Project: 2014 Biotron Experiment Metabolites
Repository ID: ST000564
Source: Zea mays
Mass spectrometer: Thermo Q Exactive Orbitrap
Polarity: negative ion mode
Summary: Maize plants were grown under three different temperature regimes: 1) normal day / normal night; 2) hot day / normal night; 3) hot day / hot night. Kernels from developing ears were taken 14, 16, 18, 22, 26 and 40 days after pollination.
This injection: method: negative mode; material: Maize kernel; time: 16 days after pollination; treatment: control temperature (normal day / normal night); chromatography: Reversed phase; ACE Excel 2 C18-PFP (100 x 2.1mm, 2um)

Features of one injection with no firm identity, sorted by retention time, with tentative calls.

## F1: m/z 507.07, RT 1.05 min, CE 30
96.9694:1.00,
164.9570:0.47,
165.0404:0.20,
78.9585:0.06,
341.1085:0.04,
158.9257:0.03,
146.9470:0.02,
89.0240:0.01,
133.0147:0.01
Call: Likely inorganic or metal-containing ion.

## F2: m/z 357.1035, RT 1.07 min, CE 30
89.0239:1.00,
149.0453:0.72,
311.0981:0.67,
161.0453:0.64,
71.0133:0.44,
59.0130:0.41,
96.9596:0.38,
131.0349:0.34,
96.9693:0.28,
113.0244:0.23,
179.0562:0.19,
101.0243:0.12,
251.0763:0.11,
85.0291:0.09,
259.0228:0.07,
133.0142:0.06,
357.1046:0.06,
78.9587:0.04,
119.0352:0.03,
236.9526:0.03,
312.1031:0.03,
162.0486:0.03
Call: Low-mass fragments fit 161.0453 C6H9O5-, 149.0453 C5H9O5-, 131.0349 C5H7O4-, 113.0244 C5H5O3-, 101.0243 C4H5O3-, 89.0239 C3H5O3-, 85.0291 C4H5O2-, 71.0133 C3H3O2-. Possible markers: 161.0453 (hexose fragment), 113.0244 (hexuronic acid or hexose fragment), 89.0239 (lactate). Formula: undetermined. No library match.

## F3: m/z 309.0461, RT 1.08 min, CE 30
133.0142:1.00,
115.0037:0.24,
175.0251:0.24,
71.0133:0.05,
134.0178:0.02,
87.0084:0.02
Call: Low-mass fragments fit 115.0037 C4H3O4-, 71.0133 C3H3O2-. Formula: undetermined. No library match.

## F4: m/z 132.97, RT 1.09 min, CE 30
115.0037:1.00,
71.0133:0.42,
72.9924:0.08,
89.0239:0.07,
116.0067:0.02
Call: Formula: undetermined. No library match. The spectrum may be mixed.

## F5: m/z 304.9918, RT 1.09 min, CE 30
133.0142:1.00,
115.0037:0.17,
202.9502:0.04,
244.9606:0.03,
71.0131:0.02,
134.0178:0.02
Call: Low-mass fragments fit 115.0037 C4H3O4-. Formula: undetermined. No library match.

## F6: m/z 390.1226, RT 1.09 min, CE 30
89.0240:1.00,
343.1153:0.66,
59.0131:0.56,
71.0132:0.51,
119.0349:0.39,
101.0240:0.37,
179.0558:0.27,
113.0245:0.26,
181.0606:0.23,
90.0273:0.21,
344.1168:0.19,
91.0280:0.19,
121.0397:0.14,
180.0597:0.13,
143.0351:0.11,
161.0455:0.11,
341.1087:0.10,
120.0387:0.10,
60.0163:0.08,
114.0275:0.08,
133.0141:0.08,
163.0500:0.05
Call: Low-mass fragments fit 161.0455 C6H9O5-, 143.0351 C6H7O4-, 119.0349 C4H7O4-, 113.0245 C5H5O3-, 101.0240 C4H5O3-, 89.0240 C3H5O3-. Possible markers: 113.0245 (hexuronic acid or hexose fragment), 89.0240 (lactate). Formula: undetermined. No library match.

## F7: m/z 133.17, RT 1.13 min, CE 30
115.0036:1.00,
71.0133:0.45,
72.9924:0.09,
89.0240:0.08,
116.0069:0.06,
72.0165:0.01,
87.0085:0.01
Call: Formula: undetermined. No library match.

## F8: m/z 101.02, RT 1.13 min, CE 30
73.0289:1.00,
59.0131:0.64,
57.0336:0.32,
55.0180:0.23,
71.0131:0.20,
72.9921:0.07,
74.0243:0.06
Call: Formula: undetermined. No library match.

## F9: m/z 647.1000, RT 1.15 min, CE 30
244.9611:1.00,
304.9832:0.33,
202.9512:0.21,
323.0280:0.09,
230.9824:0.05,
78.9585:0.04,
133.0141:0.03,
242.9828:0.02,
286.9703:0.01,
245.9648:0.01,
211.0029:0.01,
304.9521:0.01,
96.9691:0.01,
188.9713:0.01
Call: Likely inorganic or metal-containing ion.

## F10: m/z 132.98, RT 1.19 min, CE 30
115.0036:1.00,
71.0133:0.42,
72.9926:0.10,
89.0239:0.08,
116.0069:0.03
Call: Formula: undetermined. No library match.

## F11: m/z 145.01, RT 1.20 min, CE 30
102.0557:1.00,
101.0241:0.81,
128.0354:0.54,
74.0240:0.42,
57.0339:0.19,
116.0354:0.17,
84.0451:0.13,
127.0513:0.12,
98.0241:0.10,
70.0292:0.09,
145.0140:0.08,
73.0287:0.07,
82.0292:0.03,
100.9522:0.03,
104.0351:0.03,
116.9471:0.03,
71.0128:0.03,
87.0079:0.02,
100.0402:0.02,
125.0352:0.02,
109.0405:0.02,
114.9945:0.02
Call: Formula: undetermined. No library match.

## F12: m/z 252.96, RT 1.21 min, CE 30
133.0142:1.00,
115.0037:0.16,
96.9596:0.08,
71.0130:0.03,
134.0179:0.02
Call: Formula: undetermined. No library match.

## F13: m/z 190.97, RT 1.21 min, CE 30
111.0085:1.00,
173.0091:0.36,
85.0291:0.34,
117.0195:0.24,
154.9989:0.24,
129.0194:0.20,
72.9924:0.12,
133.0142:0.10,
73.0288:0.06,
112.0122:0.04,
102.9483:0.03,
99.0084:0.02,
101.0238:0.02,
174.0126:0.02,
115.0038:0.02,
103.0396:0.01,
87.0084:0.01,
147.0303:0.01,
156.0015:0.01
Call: Formula: undetermined. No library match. The spectrum may be mixed.

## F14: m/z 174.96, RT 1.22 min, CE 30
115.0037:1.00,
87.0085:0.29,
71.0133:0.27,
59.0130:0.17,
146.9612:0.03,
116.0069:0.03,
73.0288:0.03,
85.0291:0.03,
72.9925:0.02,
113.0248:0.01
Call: Formula: undetermined. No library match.

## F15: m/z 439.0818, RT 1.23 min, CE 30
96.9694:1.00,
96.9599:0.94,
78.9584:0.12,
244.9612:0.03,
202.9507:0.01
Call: Formula: undetermined. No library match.

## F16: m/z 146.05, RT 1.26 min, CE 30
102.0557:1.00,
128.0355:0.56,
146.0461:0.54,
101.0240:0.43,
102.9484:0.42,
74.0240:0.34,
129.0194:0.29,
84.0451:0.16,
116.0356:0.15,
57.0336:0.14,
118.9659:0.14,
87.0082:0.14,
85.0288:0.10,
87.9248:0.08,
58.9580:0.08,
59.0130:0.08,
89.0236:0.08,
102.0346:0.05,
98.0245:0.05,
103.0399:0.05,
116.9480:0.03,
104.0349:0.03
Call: Low-mass fragments fit 102.0346 C7H4N-, 84.0451 C4H6NO-. Formula: undetermined. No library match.

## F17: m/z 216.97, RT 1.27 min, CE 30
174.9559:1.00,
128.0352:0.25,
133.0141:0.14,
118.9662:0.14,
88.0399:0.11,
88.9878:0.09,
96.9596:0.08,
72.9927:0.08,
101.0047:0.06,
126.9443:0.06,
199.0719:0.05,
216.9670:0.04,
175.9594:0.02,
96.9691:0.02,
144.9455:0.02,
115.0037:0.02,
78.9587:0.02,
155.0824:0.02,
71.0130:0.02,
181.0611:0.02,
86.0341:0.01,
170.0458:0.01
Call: Formula: undetermined. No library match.

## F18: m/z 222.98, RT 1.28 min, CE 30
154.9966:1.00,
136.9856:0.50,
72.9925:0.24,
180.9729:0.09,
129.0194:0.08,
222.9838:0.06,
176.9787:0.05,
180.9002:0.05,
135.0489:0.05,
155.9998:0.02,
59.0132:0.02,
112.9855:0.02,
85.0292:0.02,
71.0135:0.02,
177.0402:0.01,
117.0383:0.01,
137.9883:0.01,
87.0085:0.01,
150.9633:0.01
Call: Formula: undetermined. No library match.

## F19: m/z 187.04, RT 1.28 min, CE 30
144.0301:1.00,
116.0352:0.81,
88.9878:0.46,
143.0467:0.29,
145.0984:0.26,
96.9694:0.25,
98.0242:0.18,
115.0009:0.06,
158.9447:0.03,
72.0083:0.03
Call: Formula: undetermined. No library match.

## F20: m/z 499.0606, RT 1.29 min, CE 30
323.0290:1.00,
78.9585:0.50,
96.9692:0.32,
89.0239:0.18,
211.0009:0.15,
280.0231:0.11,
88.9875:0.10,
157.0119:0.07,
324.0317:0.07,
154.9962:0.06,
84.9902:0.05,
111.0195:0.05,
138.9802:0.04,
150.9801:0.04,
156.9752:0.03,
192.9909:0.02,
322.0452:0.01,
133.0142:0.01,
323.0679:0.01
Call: Low-mass fragments fit 89.0239 C3H5O3-. Possible markers: 89.0239 (lactate). Formula: undetermined. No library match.

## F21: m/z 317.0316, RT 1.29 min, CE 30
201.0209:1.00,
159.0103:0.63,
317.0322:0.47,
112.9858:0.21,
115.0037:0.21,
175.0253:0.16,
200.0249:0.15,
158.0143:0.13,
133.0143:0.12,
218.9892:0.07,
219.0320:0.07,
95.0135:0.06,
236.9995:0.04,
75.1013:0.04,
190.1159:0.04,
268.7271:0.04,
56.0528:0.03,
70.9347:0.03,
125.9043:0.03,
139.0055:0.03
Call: Low-mass fragments fit 115.0037 C4H3O4-, 95.0135 C5H3O2-. Formula: undetermined. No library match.

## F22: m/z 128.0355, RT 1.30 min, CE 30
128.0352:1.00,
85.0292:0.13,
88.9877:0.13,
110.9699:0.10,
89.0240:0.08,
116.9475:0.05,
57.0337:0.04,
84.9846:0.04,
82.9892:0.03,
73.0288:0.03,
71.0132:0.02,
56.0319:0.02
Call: Low-mass fragments fit 85.0292 C4H5O2-, 71.0132 C3H3O2-. Formula: undetermined. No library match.
